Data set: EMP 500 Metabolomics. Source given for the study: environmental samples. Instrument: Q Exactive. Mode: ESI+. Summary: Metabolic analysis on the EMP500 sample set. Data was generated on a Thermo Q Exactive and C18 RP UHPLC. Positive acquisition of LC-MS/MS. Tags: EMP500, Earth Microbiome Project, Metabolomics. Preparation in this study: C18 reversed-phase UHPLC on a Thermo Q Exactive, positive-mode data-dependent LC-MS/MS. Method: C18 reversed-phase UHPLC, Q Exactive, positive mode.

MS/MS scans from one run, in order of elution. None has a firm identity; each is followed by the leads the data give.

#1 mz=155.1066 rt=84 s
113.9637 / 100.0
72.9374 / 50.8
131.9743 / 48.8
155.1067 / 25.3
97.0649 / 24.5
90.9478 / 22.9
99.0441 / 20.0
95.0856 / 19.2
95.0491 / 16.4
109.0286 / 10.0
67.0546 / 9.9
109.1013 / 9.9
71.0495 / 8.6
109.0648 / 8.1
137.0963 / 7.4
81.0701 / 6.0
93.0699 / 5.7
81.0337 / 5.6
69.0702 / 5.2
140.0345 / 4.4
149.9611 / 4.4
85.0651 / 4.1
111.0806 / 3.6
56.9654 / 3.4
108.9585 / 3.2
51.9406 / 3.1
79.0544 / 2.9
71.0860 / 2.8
Likely formula C9H14O2 ([M+H]+, ion C9H15O2+). Some main peaks are unassigned, so the spectrum may be mixed.

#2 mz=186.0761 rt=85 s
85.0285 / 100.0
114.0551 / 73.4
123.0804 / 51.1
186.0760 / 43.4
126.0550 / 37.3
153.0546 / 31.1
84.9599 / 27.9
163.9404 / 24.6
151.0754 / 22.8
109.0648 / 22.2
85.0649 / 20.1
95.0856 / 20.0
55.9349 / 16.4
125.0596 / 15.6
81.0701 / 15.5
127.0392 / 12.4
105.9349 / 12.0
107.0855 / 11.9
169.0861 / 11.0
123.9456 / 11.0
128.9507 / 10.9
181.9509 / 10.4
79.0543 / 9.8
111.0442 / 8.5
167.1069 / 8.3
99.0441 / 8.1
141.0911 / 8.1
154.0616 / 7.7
Best ion formula, uncertain: C8H12NO4+. Estimated probability 0.81.
Peaks:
  79.0543: C6H7+
  81.0701: C6H9+
  85.0285: C4H5O2+
  85.0649: C5H9O+
  95.0856: C7H11+
  99.0441: C5H7O2+
  109.0648: C7H9O+
  111.0442: C6H7O2+
  114.0551: C5H8NO2+
  125.0596: C7H9O2+
  126.0550: C6H8NO2+
  127.0392: C6H7O3+
  186.0760: C8H12NO4+ precursor

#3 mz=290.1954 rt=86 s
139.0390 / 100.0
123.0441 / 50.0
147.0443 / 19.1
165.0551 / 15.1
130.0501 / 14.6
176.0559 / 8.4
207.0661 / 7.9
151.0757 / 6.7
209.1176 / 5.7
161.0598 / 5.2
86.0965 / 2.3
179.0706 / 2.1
Best ion formula, uncertain: C14H28NO5+. A better scan would help confirm this. Estimated probability 0.54.
Peaks:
  123.0441: C7H7O2+
  130.0501: C5H8NO3+
  139.0390: C7H7O3+
  147.0443: C9H7O2+
  151.0757: C9H11O2+
  176.0559: C6H10NO5+
  209.1176: C12H17O3+

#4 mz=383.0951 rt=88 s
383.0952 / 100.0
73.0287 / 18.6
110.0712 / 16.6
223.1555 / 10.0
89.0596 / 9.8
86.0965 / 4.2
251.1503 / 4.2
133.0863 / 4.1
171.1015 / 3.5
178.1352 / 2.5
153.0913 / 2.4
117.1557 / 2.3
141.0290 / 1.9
Small ions: 141.0290 C5H5N2O3+, 133.0863 C6H13O3+, 110.0712 C5H8N3+, 89.0596 C4H9O2+, 86.0965 C5H12N+, 73.0287 C3H5O2+. Formula candidates: C14H19N6O3S2+ (score 0.40, explains 95%).

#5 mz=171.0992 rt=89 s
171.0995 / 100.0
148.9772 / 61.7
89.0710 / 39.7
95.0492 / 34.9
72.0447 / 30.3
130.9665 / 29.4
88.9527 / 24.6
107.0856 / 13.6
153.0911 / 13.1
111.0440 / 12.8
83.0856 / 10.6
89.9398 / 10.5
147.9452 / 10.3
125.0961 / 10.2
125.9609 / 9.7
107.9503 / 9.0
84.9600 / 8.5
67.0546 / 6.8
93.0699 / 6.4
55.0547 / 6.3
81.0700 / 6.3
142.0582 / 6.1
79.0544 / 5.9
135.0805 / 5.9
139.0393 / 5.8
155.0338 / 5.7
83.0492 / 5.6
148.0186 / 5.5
The ion is C7H16NaO3+. Another ion of the same compound would help confirm this.

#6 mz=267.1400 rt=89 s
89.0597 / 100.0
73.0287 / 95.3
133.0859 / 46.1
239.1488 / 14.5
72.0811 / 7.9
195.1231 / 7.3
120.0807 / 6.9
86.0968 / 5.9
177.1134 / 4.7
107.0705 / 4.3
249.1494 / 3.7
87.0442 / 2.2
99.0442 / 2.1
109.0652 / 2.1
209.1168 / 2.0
Small ions: 89.0597 C4H9O2+, 73.0287 C3H5O2+.

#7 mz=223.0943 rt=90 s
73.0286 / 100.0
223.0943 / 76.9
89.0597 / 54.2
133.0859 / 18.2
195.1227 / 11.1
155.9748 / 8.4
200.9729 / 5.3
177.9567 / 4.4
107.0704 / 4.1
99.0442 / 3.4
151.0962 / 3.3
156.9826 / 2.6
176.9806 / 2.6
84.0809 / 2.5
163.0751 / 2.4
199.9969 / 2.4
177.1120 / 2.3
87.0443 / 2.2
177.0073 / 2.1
Best ion formula, uncertain: C10H16NaO4+. Another ion of the same compound would help confirm this. Estimated probability 0.86.
Peaks:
  73.0286: C3H5O2+
  89.0597: C4H9O2+
  107.0704: C4H11O3+
  133.0859: C6H13O3+
  223.0943: C10H16NaO4+ precursor

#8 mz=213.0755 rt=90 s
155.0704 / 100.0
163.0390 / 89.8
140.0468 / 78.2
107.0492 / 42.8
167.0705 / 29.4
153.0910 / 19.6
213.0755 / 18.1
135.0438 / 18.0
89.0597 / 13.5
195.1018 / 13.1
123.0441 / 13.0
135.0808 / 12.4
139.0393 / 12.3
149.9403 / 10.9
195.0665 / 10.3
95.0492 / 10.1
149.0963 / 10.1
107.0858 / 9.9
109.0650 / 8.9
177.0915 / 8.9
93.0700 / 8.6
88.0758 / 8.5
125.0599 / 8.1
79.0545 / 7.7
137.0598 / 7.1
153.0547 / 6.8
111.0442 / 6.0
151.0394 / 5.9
Tentatively Danielone, COc1cc(C(=O)CO)cc(OC)c1O (C10H12O5, [M+H]+). Estimated probability 0.65.
Structure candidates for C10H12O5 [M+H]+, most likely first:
  65% Danielone, COc1cc(C(=O)CO)cc(OC)c1O
  35% none of these
Peaks:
  79.0545: C6H7+
  89.0597: C4H9O2+
  93.0700: C7H9+
  95.0492: C6H7O+
  107.0492: C7H7O+
  107.0858: C8H11+
  109.0650: C7H9O+
  111.0442: C6H7O2+
  123.0441: C7H7O2+
  125.0599: C7H9O2+
  135.0438: C8H7O2+
  135.0808: C9H11O+
  137.0598: C8H9O2+
  139.0393: C7H7O3+
  140.0468: C7H8O3+•
  151.0394: C8H7O3+
  153.0547: C8H9O3+
  155.0704: C8H11O3+
  163.0390: C9H7O3+
  167.0705: C9H11O3+
  213.0755: C10H13O5+ precursor

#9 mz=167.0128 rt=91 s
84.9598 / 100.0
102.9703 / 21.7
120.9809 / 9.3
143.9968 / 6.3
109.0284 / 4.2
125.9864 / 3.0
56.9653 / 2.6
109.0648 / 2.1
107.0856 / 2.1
Likely inorganic or metal-containing ion. Estimated probability 0.80.

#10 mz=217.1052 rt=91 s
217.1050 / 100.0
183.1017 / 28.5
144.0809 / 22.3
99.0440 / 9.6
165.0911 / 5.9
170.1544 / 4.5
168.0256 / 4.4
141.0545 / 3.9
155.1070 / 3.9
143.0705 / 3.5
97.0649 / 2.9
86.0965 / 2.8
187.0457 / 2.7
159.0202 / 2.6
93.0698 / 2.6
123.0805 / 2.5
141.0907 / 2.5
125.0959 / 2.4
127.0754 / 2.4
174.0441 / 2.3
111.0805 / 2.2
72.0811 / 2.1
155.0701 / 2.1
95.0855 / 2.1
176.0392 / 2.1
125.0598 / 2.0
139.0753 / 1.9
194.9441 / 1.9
Best ion formula, uncertain: C9H14N4NaO+. A better scan would help confirm this.

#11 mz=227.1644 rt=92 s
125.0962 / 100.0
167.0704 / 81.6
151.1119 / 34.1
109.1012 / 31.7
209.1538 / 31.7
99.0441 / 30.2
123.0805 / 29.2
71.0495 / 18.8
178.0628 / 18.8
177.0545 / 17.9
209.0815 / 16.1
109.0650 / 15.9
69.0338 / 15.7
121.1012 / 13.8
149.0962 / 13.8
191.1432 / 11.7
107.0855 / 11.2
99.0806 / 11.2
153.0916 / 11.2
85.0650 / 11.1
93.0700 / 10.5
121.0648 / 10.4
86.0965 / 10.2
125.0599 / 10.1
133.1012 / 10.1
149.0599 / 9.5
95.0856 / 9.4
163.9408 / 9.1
Mass differences fit H2O to 209.1538, 2 H2O to 191.1432. Small ions: 153.0916 C9H13O2+, 151.1119 C10H15O+, 125.0962 C8H13O+, 125.0599 C7H9O2+, 123.0805 C8H11O+, 121.1012 C9H13+, 109.1012 C8H13+, 109.0650 C7H9O+, 107.0855 C8H11+, 99.0806 C6H11O+, 99.0441 C5H7O2+, 95.0856 C7H11+, 93.0700 C7H9+, 85.0650 C5H9O+, 71.0495 C4H7O+, 69.0338 C4H5O+.

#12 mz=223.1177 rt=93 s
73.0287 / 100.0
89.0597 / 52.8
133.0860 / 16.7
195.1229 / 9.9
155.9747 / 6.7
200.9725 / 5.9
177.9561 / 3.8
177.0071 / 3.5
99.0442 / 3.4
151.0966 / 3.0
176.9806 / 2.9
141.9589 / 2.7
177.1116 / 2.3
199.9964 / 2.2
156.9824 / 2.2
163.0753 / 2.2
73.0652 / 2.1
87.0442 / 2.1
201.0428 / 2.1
[M+H]+ of C9H18O6; a weak lead is 2-[2-[2-(2-hydroxyethoxy)ethoxy]ethoxy]ethyl formate, O=COCCOCCOCCOCCO or something close to it. Likely class: Carboxylic acids and derivatives. Estimated probability 0.52.
Structure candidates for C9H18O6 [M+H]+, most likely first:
  44% 2-[2-[2-(2-hydroxyethoxy)ethoxy]ethoxy]ethyl formate, O=COCCOCCOCCOCCO
  56% none of these
Peaks:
  73.0287: C3H5O2+
  89.0597: C4H9O2+
  133.0860: C6H13O3+
  195.1229: C8H19O5+

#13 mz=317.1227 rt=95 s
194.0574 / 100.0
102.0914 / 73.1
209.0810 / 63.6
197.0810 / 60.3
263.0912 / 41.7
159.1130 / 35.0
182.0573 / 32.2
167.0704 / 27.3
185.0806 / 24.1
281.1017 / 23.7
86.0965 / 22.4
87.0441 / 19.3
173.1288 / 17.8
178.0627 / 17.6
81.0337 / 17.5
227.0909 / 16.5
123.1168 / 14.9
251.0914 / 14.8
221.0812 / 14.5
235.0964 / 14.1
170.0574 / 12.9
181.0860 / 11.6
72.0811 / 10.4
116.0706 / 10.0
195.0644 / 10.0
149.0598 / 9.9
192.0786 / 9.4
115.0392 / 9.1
Mass differences fit 2 H2O to 281.1017, 3 H2O to 263.0912, C5H8O4 to 185.0806. Small ions: 159.1130 C7H15N2O2+, 123.1168 C9H15+, 116.0706 C5H10NO2+, 115.0392 C5H7O3+, 102.0914 C5H12NO+, 87.0441 C4H7O2+, 86.0965 C5H12N+, 81.0337 C5H5O+, 72.0811 C4H10N+.

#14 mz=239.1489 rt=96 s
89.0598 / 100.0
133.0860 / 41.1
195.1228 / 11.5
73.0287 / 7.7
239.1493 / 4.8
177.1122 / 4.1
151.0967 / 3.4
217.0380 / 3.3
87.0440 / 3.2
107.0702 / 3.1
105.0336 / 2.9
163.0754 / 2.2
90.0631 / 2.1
Likely pentaethylene glycol, OCCOCCOCCOCCOCCO (C10H22O6, [M+H]+). Likely class: Organooxygen compounds. Estimated probability 0.87.
Structure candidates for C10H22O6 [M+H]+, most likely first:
  87% pentaethylene glycol, OCCOCCOCCOCCOCCO
  13% none of these
Peaks:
  73.0287: C3H5O2+
  89.0598: C4H9O2+ from *CCOCCO
  133.0860: C6H13O3+ from *CCOCCOCCO
  177.1122: C8H17O4+ from *CCOCCOCCOCCO
  195.1228: C8H19O5+
  239.1493: C10H23O6+ precursor

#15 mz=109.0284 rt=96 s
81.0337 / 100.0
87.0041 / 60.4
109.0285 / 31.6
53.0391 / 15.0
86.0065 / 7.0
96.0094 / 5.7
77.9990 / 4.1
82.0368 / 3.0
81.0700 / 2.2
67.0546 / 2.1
The ion is C6H5O2+. Estimated probability 0.96.
Structure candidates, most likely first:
  30% 5-Hydroxymethyl-2-furancarboxaldehyde, O=Cc1ccc(CO)o1 as [M+H-H2O]+
  10% 1,4-benzoquinone, O=C1C=CC(=O)C=C1 as [M+H]+
  6% 1,2-Benzoquinone, O=C1C=CC=CC1=O as [M+H]+
  54% none of these
Peaks:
  53.0391: C4H5+
  81.0337: C5H5O+
  109.0285: C6H5O2+ precursor
